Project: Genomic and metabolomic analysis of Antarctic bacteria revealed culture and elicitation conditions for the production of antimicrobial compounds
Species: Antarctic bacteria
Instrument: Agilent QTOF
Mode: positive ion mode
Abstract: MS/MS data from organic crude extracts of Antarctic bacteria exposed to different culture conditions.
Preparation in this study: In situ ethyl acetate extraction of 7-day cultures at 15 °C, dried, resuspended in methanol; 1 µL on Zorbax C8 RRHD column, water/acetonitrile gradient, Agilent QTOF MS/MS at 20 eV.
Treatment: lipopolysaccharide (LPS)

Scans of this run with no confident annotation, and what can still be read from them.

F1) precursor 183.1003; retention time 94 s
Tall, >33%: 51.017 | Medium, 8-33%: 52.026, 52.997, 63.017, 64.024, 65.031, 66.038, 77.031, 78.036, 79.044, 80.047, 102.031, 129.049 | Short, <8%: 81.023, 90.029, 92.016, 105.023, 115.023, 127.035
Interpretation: Ion formula C10H15O3+; adduct and structure open. A better scan would help confirm this. Some main peaks are unassigned, so the spectrum may be mixed.

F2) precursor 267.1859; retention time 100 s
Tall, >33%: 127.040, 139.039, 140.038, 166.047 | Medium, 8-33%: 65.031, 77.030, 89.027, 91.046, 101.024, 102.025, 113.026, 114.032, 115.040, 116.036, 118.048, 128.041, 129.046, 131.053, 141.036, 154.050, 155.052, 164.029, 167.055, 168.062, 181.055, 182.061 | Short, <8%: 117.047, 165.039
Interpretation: Best ion formula, uncertain: C18H23N2+. A better scan would help confirm this. Some main peaks are unassigned, so the spectrum may be mixed.

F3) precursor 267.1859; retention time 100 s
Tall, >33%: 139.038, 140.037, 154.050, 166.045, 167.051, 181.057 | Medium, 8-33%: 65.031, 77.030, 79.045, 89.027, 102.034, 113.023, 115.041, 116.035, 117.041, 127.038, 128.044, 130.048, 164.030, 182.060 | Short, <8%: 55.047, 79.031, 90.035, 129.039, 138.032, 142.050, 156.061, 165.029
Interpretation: Best ion formula, uncertain: C18H23N2+. A better scan would help confirm this. Some main peaks are unassigned, so the spectrum may be mixed.

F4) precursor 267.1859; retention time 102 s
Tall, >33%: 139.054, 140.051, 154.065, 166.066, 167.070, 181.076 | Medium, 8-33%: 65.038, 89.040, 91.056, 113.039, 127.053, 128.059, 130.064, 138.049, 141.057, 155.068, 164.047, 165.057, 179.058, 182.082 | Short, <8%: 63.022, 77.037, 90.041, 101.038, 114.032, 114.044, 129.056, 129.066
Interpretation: Likely calcium adduct ion: CaC14H29NO+. Confidence 0.55.

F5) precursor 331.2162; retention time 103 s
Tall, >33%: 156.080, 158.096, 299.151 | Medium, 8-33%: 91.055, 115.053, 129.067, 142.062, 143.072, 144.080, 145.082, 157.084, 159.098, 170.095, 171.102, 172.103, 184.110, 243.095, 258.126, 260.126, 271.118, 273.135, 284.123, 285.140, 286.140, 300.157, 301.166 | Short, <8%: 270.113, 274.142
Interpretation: Tentatively CN1C(=CC2=[N+](C)c3ccccc3C2(C)C)C(C)(C)c2ccccc21 (C23H27N2, [M]+). Confidence 0.60.
Assigned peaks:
- 91.055 = C7H7+
- 115.053 = C9H7+
- 144.080 = C10H10N+ (C13H17N lost)
- 156.080 = C11H10N+ (C12H17N lost)
- 158.096 = C11H12N+ (C12H15N lost)
- 170.095 = C12H12N+ (C11H15N lost)
- 258.126 = C19H16N+ (C4H11N lost)
- 301.166 = C21H21N2+ (C2H6 lost)
Possible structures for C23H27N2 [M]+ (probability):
- CN1C(=CC2=[N+](C)c3ccccc3C2(C)C)C(C)(C)c2ccccc21, p=60%
- none of these, p=40%

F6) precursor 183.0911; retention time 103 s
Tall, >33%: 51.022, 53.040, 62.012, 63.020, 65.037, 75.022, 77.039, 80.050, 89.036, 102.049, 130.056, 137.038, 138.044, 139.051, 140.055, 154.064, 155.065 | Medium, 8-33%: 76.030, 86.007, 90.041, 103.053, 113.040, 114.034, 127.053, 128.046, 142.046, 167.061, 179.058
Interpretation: Ion formula C12H11N2+; adduct and structure open. A better scan would help confirm this. Some main peaks are unassigned, so the spectrum may be mixed.

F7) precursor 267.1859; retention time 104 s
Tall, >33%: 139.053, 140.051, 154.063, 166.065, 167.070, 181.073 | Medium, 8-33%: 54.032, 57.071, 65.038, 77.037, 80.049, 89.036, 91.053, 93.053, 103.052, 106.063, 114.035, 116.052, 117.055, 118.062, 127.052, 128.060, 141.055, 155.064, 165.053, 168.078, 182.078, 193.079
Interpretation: Likely calcium adduct ion: CaC14H29NO+. Confidence 0.55.

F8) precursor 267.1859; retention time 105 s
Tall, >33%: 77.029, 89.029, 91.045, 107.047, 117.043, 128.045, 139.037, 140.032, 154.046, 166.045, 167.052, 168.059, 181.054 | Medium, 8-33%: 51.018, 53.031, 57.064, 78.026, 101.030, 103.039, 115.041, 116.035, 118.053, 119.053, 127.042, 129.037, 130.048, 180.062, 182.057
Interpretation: Best ion formula, uncertain: C18H23N2+. A better scan would help confirm this. Some main peaks are unassigned, so the spectrum may be mixed.

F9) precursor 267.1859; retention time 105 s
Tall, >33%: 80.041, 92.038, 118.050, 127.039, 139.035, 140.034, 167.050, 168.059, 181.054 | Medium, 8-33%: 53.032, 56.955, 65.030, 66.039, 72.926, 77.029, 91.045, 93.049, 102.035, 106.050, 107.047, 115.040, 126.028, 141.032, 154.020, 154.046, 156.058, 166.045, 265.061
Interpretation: Best ion formula, uncertain: C18H23N2+. A better scan would help confirm this. Some main peaks are unassigned, so the spectrum may be mixed.

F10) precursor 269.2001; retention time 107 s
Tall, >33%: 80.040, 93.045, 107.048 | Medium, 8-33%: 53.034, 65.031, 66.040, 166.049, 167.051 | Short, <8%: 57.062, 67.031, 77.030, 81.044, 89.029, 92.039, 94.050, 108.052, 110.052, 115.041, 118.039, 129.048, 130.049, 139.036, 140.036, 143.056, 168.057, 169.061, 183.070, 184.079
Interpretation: Ion formula C18H25N2+; adduct and structure open. A better scan would help confirm this. Some main peaks are unassigned, so the spectrum may be mixed.

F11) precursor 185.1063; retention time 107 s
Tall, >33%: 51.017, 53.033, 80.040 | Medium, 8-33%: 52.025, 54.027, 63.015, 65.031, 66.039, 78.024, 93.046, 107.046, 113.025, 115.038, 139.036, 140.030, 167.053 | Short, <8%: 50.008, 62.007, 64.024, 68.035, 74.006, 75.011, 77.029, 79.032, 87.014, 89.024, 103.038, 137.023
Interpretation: Ion formula C12H13N2+; adduct and structure open. A better scan would help confirm this. Some main peaks are unassigned, so the spectrum may be mixed.

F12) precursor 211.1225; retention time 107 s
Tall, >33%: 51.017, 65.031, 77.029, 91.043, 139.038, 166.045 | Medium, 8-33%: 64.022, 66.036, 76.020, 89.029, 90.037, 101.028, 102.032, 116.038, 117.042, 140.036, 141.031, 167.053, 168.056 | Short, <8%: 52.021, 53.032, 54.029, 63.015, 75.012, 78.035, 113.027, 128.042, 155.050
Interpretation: Best ion formula, uncertain: C14H15N2+. A better scan would help confirm this. Some main peaks are unassigned, so the spectrum may be mixed.

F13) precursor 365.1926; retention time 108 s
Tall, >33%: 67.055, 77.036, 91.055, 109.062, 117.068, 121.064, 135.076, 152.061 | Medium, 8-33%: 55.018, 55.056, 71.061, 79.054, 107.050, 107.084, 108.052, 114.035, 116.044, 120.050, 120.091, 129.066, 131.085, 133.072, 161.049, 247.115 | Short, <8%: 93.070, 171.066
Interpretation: Small ions: 131.085 C10H11+, 71.061 C3H7N2+, 67.055 C5H7+, 55.018 C3H3O+. No confident formula. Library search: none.

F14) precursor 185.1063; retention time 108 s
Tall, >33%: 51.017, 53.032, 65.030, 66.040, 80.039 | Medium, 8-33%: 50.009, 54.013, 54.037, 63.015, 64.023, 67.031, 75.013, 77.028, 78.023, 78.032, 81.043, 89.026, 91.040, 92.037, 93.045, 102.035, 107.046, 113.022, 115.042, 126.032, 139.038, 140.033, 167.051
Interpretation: Ion formula C12H13N2+; adduct and structure open. A better scan would help confirm this. Some main peaks are unassigned, so the spectrum may be mixed.

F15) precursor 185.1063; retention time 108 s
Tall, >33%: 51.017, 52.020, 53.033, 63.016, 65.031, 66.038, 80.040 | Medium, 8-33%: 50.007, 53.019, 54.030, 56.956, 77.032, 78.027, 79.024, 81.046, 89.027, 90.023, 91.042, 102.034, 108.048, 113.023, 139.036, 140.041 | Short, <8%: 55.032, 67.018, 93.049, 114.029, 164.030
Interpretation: Best ion formula, uncertain: C12H13N2+. A better scan would help confirm this. Some main peaks are unassigned, so the spectrum may be mixed.

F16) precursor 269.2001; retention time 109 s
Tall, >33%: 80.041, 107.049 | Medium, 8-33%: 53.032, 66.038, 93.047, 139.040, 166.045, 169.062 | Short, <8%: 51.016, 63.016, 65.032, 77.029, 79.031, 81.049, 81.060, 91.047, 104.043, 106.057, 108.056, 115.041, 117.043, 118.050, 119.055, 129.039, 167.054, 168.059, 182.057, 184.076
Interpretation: Ion formula C18H25N2+; adduct and structure open. A better scan would help confirm this. Some main peaks are unassigned, so the spectrum may be mixed.

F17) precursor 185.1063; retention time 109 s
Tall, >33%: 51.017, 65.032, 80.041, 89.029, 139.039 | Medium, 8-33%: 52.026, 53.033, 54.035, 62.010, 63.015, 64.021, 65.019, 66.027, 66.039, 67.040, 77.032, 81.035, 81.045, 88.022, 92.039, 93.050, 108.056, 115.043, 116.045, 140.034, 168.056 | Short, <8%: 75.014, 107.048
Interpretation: Ion formula C12H13N2+; adduct and structure open. A better scan would help confirm this. Some main peaks are unassigned, so the spectrum may be mixed.

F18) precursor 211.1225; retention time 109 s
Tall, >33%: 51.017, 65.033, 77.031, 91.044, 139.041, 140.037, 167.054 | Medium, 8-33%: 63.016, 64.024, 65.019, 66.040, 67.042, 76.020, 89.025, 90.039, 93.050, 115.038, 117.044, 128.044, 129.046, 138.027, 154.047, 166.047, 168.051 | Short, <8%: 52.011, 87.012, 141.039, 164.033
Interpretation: Best ion formula, uncertain: C14H15N2+. A better scan would help confirm this. Some main peaks are unassigned, so the spectrum may be mixed.

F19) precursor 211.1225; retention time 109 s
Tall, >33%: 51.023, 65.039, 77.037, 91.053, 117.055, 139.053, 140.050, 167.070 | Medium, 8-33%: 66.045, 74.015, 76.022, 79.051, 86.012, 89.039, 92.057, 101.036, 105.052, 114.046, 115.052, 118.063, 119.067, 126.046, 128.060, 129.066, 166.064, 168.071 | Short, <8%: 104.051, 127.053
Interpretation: C14H15N2+; most likely C14H14N2 as [M+H]+. No structure assigned. Confidence 0.87.
Assigned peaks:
- 51.023 = C4H3+ (C10H12N2 lost)
- 65.039 = C5H5+ (C9H10N2 lost)
- 77.037 = C6H5+ (C8H10N2 lost)
- 89.039 = C7H5+ (C7H10N2 lost)
- 91.053 = C7H7+ (C7H8N2 lost)
- 104.051 = C7H6N+ (C7H9N lost)
- 115.052 = C9H7+ (C5H8N2 lost)
- 127.053 = C10H7+ (C4H8N2 lost)
- 139.053 = C11H7+ (C3H8N2 lost)
- 140.050 = C10H6N+ (C4H9N lost)
- 166.064 = C12H8N+ (C2H7N lost)
Possible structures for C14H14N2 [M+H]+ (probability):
- N,N-diphenylaziridin-1-amine, c1ccc(N(c2ccccc2)N2CC2)cc1, p=7%
- 2-ethenyl-1,1-diphenylhydrazine, C=CNN(c1ccccc1)c1ccccc1, p=5%
- none of these, p=88%
